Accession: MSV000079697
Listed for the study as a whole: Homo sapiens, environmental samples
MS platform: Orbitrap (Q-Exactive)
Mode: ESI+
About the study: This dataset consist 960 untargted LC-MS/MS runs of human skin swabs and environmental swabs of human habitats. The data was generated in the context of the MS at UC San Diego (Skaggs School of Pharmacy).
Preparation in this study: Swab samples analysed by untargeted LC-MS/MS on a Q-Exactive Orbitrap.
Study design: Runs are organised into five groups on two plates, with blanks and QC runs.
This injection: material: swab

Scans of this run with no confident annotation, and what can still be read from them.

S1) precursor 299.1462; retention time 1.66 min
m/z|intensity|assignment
299.1460|100|C13H24NaO6+ precursor
283.1748|27|
281.1407|15|
263.0954|10|
251.1290|9|
241.1042|3|C10H18NaO5+ (loss of C3H6O)
197.0808|6|C10H13O4+
195.0999|4|C9H16NaO3+
183.1039|4|
177.1122|8|C8H17O4+
133.0859|27|C6H13O3+
116.0708|5|
89.0601|42|C4H9O2+
81.0348|3|
Call: Likely formula C13H24O6 ([M+Na]+, ion C13H24NaO6+). A better scan would help confirm this. Estimated probability 0.85.

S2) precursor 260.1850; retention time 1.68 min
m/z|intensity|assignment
260.1851|76|C13H26NO4+ precursor
242.1753|13|C13H24NO3+ (loss of H2O)
238.9639|24|
217.9903|15|
194.9736|23|
155.0677|39|
151.0756|21|
143.1066|100|C8H15O2+
139.0753|12|C8H11O2+
131.9741|24|
125.0962|26|
123.0807|16|
113.9639|56|
86.0605|39|
Call: Ion formula probably C13H26NO4+. Estimated probability 0.78.

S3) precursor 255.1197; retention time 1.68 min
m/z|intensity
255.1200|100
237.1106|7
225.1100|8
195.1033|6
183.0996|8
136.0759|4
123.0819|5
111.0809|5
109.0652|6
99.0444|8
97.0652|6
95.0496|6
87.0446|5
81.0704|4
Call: Ion formula probably C11H20NaO5+. Another ion of the same compound would help confirm this.

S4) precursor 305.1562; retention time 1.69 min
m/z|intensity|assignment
305.1565|100|C12H26NaO7+ precursor
289.0703|9|
243.1588|5|
225.1482|7|
207.1381|6|
167.1065|5|C10H15O2+
163.0386|8|
151.0388|5|
139.0388|11|C7H7O3+
138.0630|10|
137.0597|11|C8H9O2+
127.0392|6|C6H7O3+
123.0442|32|C7H7O2+
103.0393|4|C4H7O3+
Call: Tentatively Hexaethylene glycol, OCCOCCOCCOCCOCCOCCO (C12H26O7, [M+Na]+). Another ion of the same compound would help confirm this. Estimated probability 0.62.

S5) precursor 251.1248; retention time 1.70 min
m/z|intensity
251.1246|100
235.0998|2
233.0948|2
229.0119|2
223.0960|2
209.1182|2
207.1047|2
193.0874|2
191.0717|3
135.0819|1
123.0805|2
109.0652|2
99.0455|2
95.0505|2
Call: Ion formula probably C12H20NaO4+. A better scan would help confirm this.

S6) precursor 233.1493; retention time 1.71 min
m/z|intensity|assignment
233.1493|100|C10H21N2O4+ precursor
199.0961|8|
172.1331|21|C9H18NO2+ (loss of CH3NO2)
157.0859|9|C8H13O3+ (loss of C2H8N2O)
155.1066|9|C9H15O2+ (loss of CH6N2O2)
154.1225|38|C9H16NO+ (loss of CH5NO3)
139.0752|6|C8H11O2+ (loss of C2H10N2O2)
115.0504|14|C4H7N2O2+
109.1014|6|C8H13+
103.0517|6|
98.0240|11|C4H4NO2+
95.0869|10|
85.0401|42|C3H5N2O+
83.0861|7|C6H11+
Call: Likely formula C10H20N2O4 ([M+H]+, ion C10H21N2O4+). Estimated probability 0.81.

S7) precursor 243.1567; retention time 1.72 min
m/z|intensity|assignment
243.1566|33|C11H24NaO4+ precursor
207.1380|4|
153.0887|6|C7H14NaO2+ (loss of C4H10O2)
151.0726|18|
149.0960|4|
140.0778|4|
139.0726|100|C6H12NaO2+
123.1169|3|
109.0650|7|C7H9O+
102.0917|10|
95.0495|3|
Call: Ion formula probably C11H24NaO4+. Another ion of the same compound would help confirm this. Estimated probability 0.60.

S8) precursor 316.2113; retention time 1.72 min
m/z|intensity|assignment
316.2114|54|C16H30NO5+ precursor
300.1913|7|
263.0909|10|
209.0804|9|
200.1028|35|
197.0806|10|
194.0573|12|
159.0763|6|
123.1169|23|C9H15+
116.0708|19|C5H10NO2+
115.0391|5|C5H7O3+
103.0948|6|
102.0917|100|C5H12NO+
85.0401|8|
Call: Likely formula C16H29NO5 ([M+H]+, ion C16H30NO5+). Estimated probability 0.84.
Candidates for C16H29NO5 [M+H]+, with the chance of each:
COC(=O)CCC(=O)OCCN1C(C)(C)CC(O)CC1(C)C 0.13
none of these 0.87

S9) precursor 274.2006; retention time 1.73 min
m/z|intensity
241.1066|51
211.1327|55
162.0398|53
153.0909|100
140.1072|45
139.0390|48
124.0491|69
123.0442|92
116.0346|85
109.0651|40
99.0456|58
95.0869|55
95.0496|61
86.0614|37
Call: Ion formula probably C14H28NO4+. A better scan would help confirm this.

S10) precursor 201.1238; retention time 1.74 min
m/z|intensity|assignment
158.1174|30|C8H16NO2+ (loss of HNCO)
157.1417|5|
156.1382|97|
141.1104|11|
140.1069|100|C8H14NO+ (loss of CH3NO2)
139.0753|5|C8H11O2+ (loss of CH6N2O)
123.0805|21|
122.0965|4|C8H12N+ (loss of CH5NO3)
112.1123|4|C7H14N+ (loss of C2H3NO3)
99.0807|4|
97.1015|18|C7H13+
97.0651|6|C6H9O+
95.0859|41|C7H11+
81.0704|6|C6H9+
Call: Ion formula probably C9H17N2O3+. A better scan would help confirm this. Estimated probability 0.80.

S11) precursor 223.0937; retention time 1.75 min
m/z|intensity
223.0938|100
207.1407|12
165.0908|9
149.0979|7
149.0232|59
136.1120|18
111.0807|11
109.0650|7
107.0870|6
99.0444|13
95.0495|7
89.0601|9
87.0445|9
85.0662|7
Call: Composition C10H16NaO4+; not identified further. A better scan would help confirm this.

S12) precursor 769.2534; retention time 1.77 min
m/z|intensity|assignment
292.0890|8|
291.0858|44|C15H15O6+
209.0807|4|
207.0649|7|C11H11O4+
186.0840|5|
185.0807|45|C9H13O4+
165.0545|23|C9H9O3+
153.0545|6|C8H9O3+
151.0391|4|
147.0439|14|C9H7O2+
140.0422|7|
139.0389|100|C7H7O3+
124.0475|4|
123.0441|49|C7H7O2+
Call: Ion formula probably C35H45O19+. Estimated probability 0.67.

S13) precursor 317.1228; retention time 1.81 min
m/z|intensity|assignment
281.1015|26|C14H17O6+ (loss of 2 H2O)
263.0910|44|C14H15O5+ (loss of 3 H2O)
251.0910|19|C13H15O5+ (loss of CH6O3)
227.0911|16|C11H15O5+ (loss of C3H6O3)
209.0806|67|C11H13O4+
197.0806|69|C10H13O4+
194.0572|91|C10H10O4+•
185.0806|25|C9H13O4+
182.0572|27|C9H10O4+•
178.0623|17|C10H10O3+•
167.0701|24|C9H11O3+
123.1169|22|C9H15+
102.0917|100|
81.0340|16|C5H5O+
Call: Likely formula C14H20O8 ([M+H]+, ion C14H21O8+). Estimated probability 0.95.

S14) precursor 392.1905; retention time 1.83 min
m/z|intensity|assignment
231.0645|4|
214.1153|13|
213.1119|94|C11H17O4+
196.1048|4|
195.1014|32|C11H15O3+
168.0733|6|
167.0701|60|C9H11O3+
167.0338|10|C8H7O4+
164.0786|5|
163.0752|34|C10H11O2+
150.0266|17|
149.0232|100|C8H5O3+
135.0802|6|C9H11O+
107.0494|9|C7H7O+
Call: [M+NH4]+ of C17H26O9; a weak lead is Dihydrosyringin, COc1cc(CCCO)cc(OC)c1OC1OC(CO)C(O)C(O)C1O or something close to it. Likely class: Organooxygen compounds. Estimated probability 0.62.
Candidates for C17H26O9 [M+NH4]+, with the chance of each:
Dihydrosyringin, COc1cc(CCCO)cc(OC)c1OC1OC(CO)C(O)C(O)C1O 0.62
none of these 0.38

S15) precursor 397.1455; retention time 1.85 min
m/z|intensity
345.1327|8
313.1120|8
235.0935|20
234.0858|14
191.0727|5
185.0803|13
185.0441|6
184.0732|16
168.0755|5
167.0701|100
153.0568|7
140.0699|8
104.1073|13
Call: Neutral losses: C6H10O5 to 235.0935. Fragments with one fitting formula: 104.1073 C5H14NO+. No formula scored well. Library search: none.

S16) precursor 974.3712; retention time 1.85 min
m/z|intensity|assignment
498.1489|7|C36H20NO2+
281.1016|17|C14H17O6+
263.0911|6|C14H15O5+
251.0914|5|C13H15O5+
227.0912|15|C11H15O5+
209.0806|20|C11H13O4+
197.0805|6|C10H13O4+
194.0573|6|
186.0841|10|
185.0807|100|C9H13O4+
153.0544|10|C8H9O3+
133.0496|6|C5H9O4+
115.0391|8|C5H7O3+
97.0288|5|C5H5O2+
Call: Ion formula probably C40H64NO26+. Estimated probability 0.67.

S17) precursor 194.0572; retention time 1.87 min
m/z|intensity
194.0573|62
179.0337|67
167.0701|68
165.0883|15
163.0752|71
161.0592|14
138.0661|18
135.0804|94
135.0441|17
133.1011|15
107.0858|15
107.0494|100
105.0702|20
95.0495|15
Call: Fragments with one fitting formula: 138.0661 C6H8N3O+, 95.0495 C6H7O+. No formula scored well. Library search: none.

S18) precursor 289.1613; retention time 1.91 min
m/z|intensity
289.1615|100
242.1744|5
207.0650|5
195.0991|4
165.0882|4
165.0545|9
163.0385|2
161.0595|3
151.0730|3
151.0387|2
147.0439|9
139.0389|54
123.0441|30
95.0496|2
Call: Ion formula probably C12H26NaO6+. Another ion of the same compound would help confirm this.

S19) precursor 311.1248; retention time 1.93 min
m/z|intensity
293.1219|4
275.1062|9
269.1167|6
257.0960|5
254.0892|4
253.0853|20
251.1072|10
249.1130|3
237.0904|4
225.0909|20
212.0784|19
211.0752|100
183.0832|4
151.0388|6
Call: Ranked ion formulas (unconfirmed): C17H20NaO4+, score 0.09. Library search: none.

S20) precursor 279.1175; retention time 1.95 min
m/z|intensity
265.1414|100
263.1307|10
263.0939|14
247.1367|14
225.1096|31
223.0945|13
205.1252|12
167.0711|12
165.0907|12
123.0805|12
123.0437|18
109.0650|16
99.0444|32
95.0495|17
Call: Fragments with one fitting formula: 109.0650 C7H9O+, 99.0444 C5H7O2+, 95.0495 C6H7O+. No formula scored well. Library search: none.

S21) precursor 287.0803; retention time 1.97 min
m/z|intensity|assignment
287.0801|31|C9H21O6P2+ precursor
242.1745|14|
207.1376|11|
178.0709|8|
177.0674|100|C7H14O3P+
149.0959|8|
139.0388|6|C7H7O3+
135.0206|6|C4H8O3P+
123.0442|9|C7H7O2+
101.0600|5|C5H9O2+
99.0809|8|C6H11O+
99.0443|6|C5H7O2+
97.0053|13|CH6O3P+
81.0704|9|C6H9+
Call: Likely formula C9H20O6P2 ([M+H]+, ion C9H21O6P2+). Estimated probability 0.75.
Candidates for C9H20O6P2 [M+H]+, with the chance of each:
CCC1(COP(C)(=O)OC)COP(C)(=O)OC1 0.38
CCC1(COP(C)(=O)CO)COP(C)(=O)OC1 0.13
COP1(=O)OC(C)(P(=O)(OC)OC)CC1(C)C 0.10
none of these 0.39

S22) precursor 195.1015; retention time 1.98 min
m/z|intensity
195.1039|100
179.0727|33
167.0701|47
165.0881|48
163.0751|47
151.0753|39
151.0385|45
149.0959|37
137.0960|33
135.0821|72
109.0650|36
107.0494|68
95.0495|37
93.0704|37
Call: Neutral losses: C2H4 to 167.0701, CH4O to 163.0751, CH2O2 to 149.0959. Fragments with one fitting formula: 109.0650 C7H9O+, 107.0494 C7H7O+, 95.0495 C6H7O+, 93.0704 C7H9+. No formula scored well. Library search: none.

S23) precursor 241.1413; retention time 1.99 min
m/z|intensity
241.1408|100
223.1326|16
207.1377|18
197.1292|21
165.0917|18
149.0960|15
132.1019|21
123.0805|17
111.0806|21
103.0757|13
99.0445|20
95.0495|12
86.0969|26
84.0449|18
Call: Fragments with one fitting formula: 165.0917 C10H13O2+, 132.1019 C6H14NO2+, 103.0757 C5H11O2+, 86.0969 C5H12N+. No formula scored well. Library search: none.

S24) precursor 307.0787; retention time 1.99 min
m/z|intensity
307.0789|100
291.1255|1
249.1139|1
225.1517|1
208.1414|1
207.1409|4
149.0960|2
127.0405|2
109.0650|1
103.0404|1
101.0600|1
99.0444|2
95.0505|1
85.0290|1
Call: Fragments with one fitting formula: 109.0650 C7H9O+, 101.0600 C5H9O2+, 99.0444 C5H7O2+, 85.0290 C4H5O2+. No formula scored well. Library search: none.

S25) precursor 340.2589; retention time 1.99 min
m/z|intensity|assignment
340.2589|93|C18H34N3O3+ precursor
323.2515|24|
323.1481|5|
322.2484|100|C18H32N3O2+ (loss of H2O)
228.1792|4|
227.1750|23|C12H23N2O2+
226.1912|7|C12H24N3O+
210.1678|8|
209.1646|51|C12H21N2O+
123.0805|3|
114.0915|22|C6H12NO+
113.1075|11|C6H13N2+
109.0647|3|
96.0811|22|C6H10N+
Call: Likely O=C1CCCCCNC(=O)CCCCCNC(=O)CCCCCN1 (C18H33N3O3, [M+H]+). Estimated probability 0.73.
Candidates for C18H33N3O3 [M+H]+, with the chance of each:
O=C1CCCCCNC(=O)CCCCCNC(=O)CCCCCN1 0.73
none of these 0.27

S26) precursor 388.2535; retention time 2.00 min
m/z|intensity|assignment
372.2305|7|
371.2271|29|C16H35O9+ (loss of NH3)
327.2007|3|
283.1745|3|
221.1380|3|
207.1377|4|
177.1120|21|C8H17O4+ (piece *CCOCCOCCOCCO)
134.0892|5|
133.0859|70|C6H13O3+ (piece *CCOCCOCCO)
95.0859|5|C7H11+
90.0634|5|
89.0601|100|C4H9O2+ (piece *CCOCCO)
87.0445|4|C4H7O2+
Call: Likely Octaethylene glycol, OCCOCCOCCOCCOCCOCCOCCOCCO (C16H34O9, [M+NH4]+). Likely class: Organooxygen compounds. Estimated probability 0.90.
Candidates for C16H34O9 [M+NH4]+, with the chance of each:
Octaethylene glycol, OCCOCCOCCOCCOCCOCCOCCOCCO 0.90
none of these 0.10

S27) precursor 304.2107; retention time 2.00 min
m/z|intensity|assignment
243.1591|29|C13H23O4+ (loss of C2H7NO)
241.1428|31|C13H21O4+ (loss of C2H9NO)
225.1480|40|C13H21O3+ (loss of C2H9NO2)
223.1330|27|C13H19O3+ (loss of C2H11NO2)
207.1379|100|C13H19O2+ (loss of C2H11NO3)
149.0961|40|C10H13O+
143.1067|26|C8H15O2+
139.0406|22|
137.0597|22|C8H9O2+
125.0963|23|
123.0807|20|
111.0807|22|C7H11O+
101.0600|37|C5H9O2+
99.0444|40|C5H7O2+
Call: Likely formula C15H26O5 ([M+NH4]+, ion C15H30NO5+). A better scan would help confirm this. Estimated probability 0.75.

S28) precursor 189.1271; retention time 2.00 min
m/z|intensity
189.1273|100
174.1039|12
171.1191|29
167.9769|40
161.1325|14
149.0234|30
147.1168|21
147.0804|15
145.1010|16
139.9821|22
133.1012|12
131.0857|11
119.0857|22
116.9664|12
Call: Composition C13H17O+; not identified further.

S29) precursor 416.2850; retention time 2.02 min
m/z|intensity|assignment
416.2854|14|C18H42NO9+ precursor
372.2307|14|
371.2271|61|C16H35O9+ (loss of C2H7N)
327.2006|5|C14H31O8+ (loss of C4H11NO)
283.1749|5|C12H27O7+
221.1382|5|C10H21O5+
178.1154|4|
177.1120|35|C8H17O4+
134.0893|6|
133.0859|91|C6H13O3+
90.0635|6|
89.0602|100|C4H9O2+
87.0446|4|C4H7O2+
Call: Likely formula C18H38O9 ([M+NH4]+, ion C18H42NO9+). Likely class: Organooxygen compounds. Estimated probability 0.84.
Candidates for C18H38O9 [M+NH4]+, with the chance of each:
3,6,9,12,15,18,21,24-octaoxahexacosan-1-ol, CCOCCOCCOCCOCCOCCOCCOCCOCCO 0.41
none of these 0.59
